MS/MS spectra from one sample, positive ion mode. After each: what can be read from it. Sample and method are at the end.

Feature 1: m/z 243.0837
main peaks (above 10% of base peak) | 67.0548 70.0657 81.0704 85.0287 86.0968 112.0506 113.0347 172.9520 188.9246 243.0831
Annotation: Small ions: 113.0347 C4H5N2O2+, 112.0506 C4H6N3O+, 85.0287 C4H5O2+, 81.0704 C6H9+, 67.0548 C5H7+. tR 1.5 min.

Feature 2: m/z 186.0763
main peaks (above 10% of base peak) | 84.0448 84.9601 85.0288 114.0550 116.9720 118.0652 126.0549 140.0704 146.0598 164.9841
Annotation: Best ion formula, uncertain: C8H12NO4+. tR 1.5 min.

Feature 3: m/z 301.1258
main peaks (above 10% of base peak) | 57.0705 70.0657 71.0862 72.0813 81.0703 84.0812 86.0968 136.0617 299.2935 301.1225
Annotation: Small ions: 86.0968 C5H12N+, 84.0812 C5H10N+, 81.0703 C6H9+, 72.0813 C4H10N+, 71.0862 C5H11+, 70.0657 C4H8N+, 57.0705 C4H9+. Possible markers: 86.0968 (leucine or isoleucine immonium), 84.0812 (lysine or pipecolate immonium), 70.0657 (proline immonium). tR 1.5 min.

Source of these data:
Organism: Mus musculus
Instrument: Q Exactive Plus
Study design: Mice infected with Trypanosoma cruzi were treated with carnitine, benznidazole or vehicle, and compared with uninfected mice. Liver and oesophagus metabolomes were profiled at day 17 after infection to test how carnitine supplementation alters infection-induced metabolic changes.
Sample: material: oesophagus; strain: C3H/HeJ; treatment: uninfected, no treatment; method: C8 column, positive mode, Q Exactive Plus; time: 17 days after infection; health: healthy
Title: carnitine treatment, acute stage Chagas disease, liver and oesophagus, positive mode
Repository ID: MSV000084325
